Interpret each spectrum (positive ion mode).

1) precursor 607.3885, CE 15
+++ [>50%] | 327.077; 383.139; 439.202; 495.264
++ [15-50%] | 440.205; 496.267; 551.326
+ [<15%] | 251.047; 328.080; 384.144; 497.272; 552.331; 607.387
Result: C38H56O4P+; most likely C38H55O4P as [M+H]+. No structure assigned. Class: Organic phosphoric acids and derivatives. (p = 0.84). Eluted at 893 s.
Assigned peaks: 607.387: precursor | 495.264: C30H40O4P+ | 439.202: C26H32O4P+ | 383.139: C22H24O4P+ | 327.077: C18H16O4P+ | 251.047: C12H12O4P+
Structure candidates for C38H55O4P [M+H]+, most likely first: CC(C)(C)c1ccc(OP(=O)(Oc2ccc(C(C)(C)C)cc2C(C)(C)C)Oc2ccc(C(C)(C)C)cc2C(C)(C)C)cc1 (in silico) 20% | not listed 80%

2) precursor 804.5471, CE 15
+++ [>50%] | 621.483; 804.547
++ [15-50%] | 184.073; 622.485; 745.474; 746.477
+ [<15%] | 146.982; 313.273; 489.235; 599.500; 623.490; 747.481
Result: A weak lead: PC 36:4, C44H80NO8P, [M+Na]+. (p = 0.60). Eluted at 897 s.
Assigned peaks: 804.547: precursor | 599.500: C37H68NaO4+ | 313.273: C19H37O3+ | 146.982: C2H5NaO4P+

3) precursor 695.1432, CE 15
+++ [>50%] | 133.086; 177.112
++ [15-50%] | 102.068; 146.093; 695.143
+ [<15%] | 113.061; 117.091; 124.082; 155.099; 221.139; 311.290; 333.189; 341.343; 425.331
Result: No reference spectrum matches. No formula scored well. Small ions: 113.061 C6H9O2+. The spectrum may be mixed. Eluted at 904 s.

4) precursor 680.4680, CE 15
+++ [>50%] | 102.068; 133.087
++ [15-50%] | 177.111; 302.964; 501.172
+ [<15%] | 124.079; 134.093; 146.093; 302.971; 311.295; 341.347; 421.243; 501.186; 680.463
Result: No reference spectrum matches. No formula scored well. Small ions: 133.087 C6H13O3+. Often a marker: 133.087 (polyethylene glycol unit); isomers are possible. The spectrum may be mixed. Eluted at 906 s.

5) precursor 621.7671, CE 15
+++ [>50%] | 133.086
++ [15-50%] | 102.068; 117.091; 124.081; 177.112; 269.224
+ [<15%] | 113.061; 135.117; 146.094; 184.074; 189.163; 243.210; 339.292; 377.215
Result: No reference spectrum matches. No formula scored well. Small ions: 135.117 C10H15+, 133.086 C6H13O3+. Often a marker: 133.086 (polyethylene glycol unit); isomers are possible. The spectrum may be mixed. Eluted at 909 s.

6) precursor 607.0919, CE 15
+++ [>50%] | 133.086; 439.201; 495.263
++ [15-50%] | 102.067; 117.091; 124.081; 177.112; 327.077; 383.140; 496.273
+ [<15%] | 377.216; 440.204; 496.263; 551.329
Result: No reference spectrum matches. No formula scored well. Small ions: 117.091 C6H13O2+. The spectrum may be mixed. Eluted at 910 s.

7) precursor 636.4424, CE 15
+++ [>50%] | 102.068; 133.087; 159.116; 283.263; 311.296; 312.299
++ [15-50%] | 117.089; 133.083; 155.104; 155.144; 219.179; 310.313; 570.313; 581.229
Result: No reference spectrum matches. No formula scored well. Small ions: 133.087 C6H13O3+. Often a marker: 133.087 (polyethylene glycol unit); isomers are possible. The spectrum may be mixed. Eluted at 911 s.

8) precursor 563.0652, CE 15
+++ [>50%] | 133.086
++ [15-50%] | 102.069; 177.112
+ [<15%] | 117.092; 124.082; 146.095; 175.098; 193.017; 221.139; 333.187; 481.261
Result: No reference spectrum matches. No formula scored well. Small ions: 133.086 C6H13O3+, 117.092 C6H13O2+. Often a marker: 133.086 (polyethylene glycol unit); isomers are possible. The spectrum may be mixed. Eluted at 913 s.

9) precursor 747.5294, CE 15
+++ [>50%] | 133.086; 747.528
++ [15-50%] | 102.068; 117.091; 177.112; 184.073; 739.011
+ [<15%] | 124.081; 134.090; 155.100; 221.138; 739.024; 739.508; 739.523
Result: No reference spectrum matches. No formula scored well. Small ions: 117.091 C6H13O2+. Eluted at 918 s.

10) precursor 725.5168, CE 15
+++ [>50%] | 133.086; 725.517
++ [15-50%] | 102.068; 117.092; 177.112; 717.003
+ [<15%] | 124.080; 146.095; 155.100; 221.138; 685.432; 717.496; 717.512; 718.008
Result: Reads as multiply charged ion. This ion alone may not settle the call. (p = 0.90). Eluted at 919 s.

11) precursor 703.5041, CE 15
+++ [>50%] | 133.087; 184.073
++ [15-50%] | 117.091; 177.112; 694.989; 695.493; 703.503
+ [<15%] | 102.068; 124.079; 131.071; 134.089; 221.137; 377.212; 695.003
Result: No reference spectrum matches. No formula scored well. Small ions: 133.087 C6H13O3+, 131.071 C6H11O3+, 117.091 C6H13O2+. Often a marker: 133.087 (polyethylene glycol unit); isomers are possible. Eluted at 921 s.

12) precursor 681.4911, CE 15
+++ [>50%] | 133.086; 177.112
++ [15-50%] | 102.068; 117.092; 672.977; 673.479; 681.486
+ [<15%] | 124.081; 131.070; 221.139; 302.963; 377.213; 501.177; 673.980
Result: Reads as siloxane background ion. This scan alone may not settle the call. (p = 0.93). Eluted at 922 s.

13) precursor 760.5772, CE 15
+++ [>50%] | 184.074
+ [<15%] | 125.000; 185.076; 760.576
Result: Probably PC 34:2, C42H80NO8P, as [M+H]+. What was isolated is the M+2 isotope of that ion. (p = 0.74). Eluted at 929 s.

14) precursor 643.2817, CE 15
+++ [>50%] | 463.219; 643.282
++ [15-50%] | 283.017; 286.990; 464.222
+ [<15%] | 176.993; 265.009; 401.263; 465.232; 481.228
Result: Composition C29H49NaO12P+; not identified further. Eluted at 932 s.

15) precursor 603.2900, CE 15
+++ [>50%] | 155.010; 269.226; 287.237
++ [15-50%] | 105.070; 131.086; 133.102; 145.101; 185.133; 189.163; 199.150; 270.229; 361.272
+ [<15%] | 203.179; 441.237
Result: Best ion formula, uncertain: C29H48O11P+. (p = 0.73). Eluted at 939 s.
Assigned peaks: 361.272: C23H37O3+ | 287.237: C20H31O+ | 269.226: C20H29+ | 203.179: C15H23+ | 189.163: C14H21+ | 185.133: C14H17+ | 155.010: C3H8O5P+ | 145.101: C11H13+ | 133.102: C10H13+ | 131.086: C10H11+ | 105.070: C8H9+

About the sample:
Acquired on: Waters SYNAPT G2-S
